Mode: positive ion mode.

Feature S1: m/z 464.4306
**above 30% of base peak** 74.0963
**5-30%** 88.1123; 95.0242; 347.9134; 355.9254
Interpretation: Small ions: 95.0242 C4H3N2O+, 88.1123 C5H14N+, 74.0963 C4H12N+. The spectrum may be mixed. tR 1414 s. Energy setting: 30.

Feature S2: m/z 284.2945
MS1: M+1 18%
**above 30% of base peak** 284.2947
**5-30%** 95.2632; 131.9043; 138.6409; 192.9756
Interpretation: Tentative composition C18H38NO+. A better scan would help confirm this. tR 1420 s. Energy setting: 30.

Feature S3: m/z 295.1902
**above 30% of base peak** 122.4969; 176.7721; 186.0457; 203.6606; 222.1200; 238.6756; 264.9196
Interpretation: Tentative composition C17H27O4+. A better scan would help confirm this. Some main peaks are unassigned, so the spectrum may be mixed. The spectrum may be mixed. tR 1430 s. Energy setting: 30.

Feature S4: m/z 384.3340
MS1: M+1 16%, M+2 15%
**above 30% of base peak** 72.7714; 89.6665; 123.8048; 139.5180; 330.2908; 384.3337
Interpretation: The ion is C27H43O+. What was isolated is the M+1 isotope of that ion. tR 1422 s. Energy setting: 30.

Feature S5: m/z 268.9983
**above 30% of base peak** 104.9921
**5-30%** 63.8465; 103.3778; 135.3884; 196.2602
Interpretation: Reads as salt cluster ion (C6H9O6Na4+). A better scan would help confirm this. Estimated probability 0.95. The spectrum may be mixed. tR 1441 s. Energy setting: 30.

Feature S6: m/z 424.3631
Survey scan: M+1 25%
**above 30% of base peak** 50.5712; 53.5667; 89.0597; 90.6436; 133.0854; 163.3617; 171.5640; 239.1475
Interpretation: [M+NH4]+ of C22H46O6; a weak lead is Laureth-5, CCCCCCCCCCCCOCCOCCOCCOCCOCCO or something close to it. Estimated probability 0.70. tR 1433 s. Energy setting: 30.
Possible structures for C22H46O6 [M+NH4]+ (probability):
- Laureth-5, CCCCCCCCCCCCOCCOCCOCCOCCOCCO, p=0.70
- CCCCCCCCCCC(C)OCCOCCOCCOCCOCCO, p=0.06
- something else, p=0.24
Fragment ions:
- m/z 239.1475 C10H23O6+

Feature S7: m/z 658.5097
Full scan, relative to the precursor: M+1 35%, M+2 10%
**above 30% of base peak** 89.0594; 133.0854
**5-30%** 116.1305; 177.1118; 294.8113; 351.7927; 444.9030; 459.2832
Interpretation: Likely formula C33H68O11 ([M+NH4]+, ion C33H72NO11+). Estimated probability 0.77. tR 1426 s. Energy setting: 30.
Possible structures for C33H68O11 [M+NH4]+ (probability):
- C13-Alcohol-10-ethoxylate, CCCCCCCCCCCCCOCCOCCOCCOCCOCCOCCOCCOCCOCCOCCO, p=0.23
- CCCCCCCCCCCC(C)OCCOCCOCCOCCOCCOCCOCCOCCOCCOCCO, p=0.20
- CC(C)CCCCCCCCCCOCCOCCOCCOCCOCCOCCOCCOCCOCCOCCO, p=0.05
- something else, p=0.52
Fragment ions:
- m/z 89.0594 C4H9O2+
- m/z 133.0854 C6H13O3+
- m/z 177.1118 C8H17O4+

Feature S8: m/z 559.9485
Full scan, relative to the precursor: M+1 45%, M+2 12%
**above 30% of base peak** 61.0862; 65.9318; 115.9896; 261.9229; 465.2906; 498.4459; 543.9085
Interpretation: Reads as inorganic or metal-containing ion. A better scan would help confirm this. Estimated probability 0.78. tR 1416 s. Energy setting: 30.

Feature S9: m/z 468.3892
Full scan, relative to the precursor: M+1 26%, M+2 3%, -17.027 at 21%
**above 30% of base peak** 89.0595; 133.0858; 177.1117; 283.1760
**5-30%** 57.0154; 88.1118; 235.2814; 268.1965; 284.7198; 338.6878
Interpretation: Tentative composition C24H54NO7+. Estimated probability 0.77. tR 1430 s. Energy setting: 30.

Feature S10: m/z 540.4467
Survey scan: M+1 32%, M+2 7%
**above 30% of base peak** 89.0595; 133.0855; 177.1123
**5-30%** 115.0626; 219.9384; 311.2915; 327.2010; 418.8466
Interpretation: [M+NH4]+ of C28H58O8; a weak lead is CCCCCCCCCCCCCCOCCOCCOCCOCCOCCOCCOCCO or something close to it. Estimated probability 0.59. tR 1420 s. Energy setting: 30.
Possible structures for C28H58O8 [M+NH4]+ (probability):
- CCCCCCCCCCCCCCOCCOCCOCCOCCOCCOCCOCCO, p=0.59
- something else, p=0.41
Fragment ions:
- m/z 327.2010 C14H31O8+

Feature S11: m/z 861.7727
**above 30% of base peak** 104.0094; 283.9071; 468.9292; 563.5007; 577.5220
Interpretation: The ion is C54H102NO6+. What was isolated is the M+1 isotope of that ion. tR 1416 s. Energy setting: 30.

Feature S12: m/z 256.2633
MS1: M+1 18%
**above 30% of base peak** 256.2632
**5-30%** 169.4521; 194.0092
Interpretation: Tentative composition C16H34NO+. Possibly formed in the source. tR 1424 s. Energy setting: 30.

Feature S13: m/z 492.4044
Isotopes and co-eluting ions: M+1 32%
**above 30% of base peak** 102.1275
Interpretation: Tentative composition C30H54NO4+. Estimated probability 0.78. tR 1437 s. Energy setting: 30.
Fragment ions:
- m/z 102.1275 C6H16N+

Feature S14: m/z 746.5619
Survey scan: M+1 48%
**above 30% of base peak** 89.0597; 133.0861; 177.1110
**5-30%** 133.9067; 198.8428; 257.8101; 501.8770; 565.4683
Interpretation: Tentative composition C37H80NO13+. Estimated probability 0.90. tR 1421 s. Energy setting: 30.
Fragment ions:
- m/z 89.0597 C4H9O2+
- m/z 133.0861 C6H13O3+
- m/z 177.1110 C8H17O4+
- m/z 565.4683 C34H63NO5+•

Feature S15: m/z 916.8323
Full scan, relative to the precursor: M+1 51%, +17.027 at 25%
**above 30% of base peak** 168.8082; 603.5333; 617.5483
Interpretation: Likely formula C58H106O6 ([M+NH4]+, ion C58H110NO6+). Estimated probability 0.85. tR 1426 s. Energy setting: 30.
Fragment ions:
- m/z 603.5333 C39H71O4+
- m/z 617.5483 C40H73O4+

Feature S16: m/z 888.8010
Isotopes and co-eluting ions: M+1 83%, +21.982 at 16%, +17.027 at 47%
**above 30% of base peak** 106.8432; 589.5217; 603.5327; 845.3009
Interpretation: Likely formula C56H102O6 ([M+NH4]+, ion C56H106NO6+). tR 1434 s. Energy setting: 30.

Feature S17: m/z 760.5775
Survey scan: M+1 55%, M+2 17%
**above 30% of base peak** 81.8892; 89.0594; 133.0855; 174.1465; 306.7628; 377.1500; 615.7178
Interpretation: Tentative composition C38H82NO13+. Some main peaks are unassigned, so the spectrum may be mixed. tR 1428 s. Energy setting: 30.

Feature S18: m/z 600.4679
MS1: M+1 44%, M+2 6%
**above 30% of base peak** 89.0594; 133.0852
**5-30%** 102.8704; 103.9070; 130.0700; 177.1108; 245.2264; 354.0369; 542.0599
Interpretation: Likely Polidocanol, CCCCCCCCCCCCOCCOCCOCCOCCOCCOCCOCCOCCOCCO or a close isomer (C30H62O10, [M+NH4]+). Estimated probability 0.79. tR 1441 s. Energy setting: 30.
Possible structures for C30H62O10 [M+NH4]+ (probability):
- Polidocanol, CCCCCCCCCCCCOCCOCCOCCOCCOCCOCCOCCOCCOCCO, p=0.79
- something else, p=0.21
Fragment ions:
- m/z 89.0594 C4H9O2+
- m/z 133.0852 C6H13O3+
- m/z 177.1108 C8H17O4+
- m/z 245.2264 C18H29+

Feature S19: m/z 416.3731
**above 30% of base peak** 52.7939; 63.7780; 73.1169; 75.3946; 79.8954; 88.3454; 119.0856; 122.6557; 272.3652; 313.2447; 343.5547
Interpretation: Tentative composition C24H50NO4+. Some main peaks are unassigned, so the spectrum may be mixed. The spectrum may be mixed. tR 1417 s. Energy setting: 30.

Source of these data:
Organism: Caenorhabditis elegans
Acquired on: Thermo Orbitrap ID-X Tribrid
Sample metadata: genotype: wild type; time: day 1 adult; method: positive mode lipidomics, C18; material: whole worms (day 1 adults); medium: NGM plates with OP50, 51 mM NaCl; sample source: C.Elegans tissue
Dataset: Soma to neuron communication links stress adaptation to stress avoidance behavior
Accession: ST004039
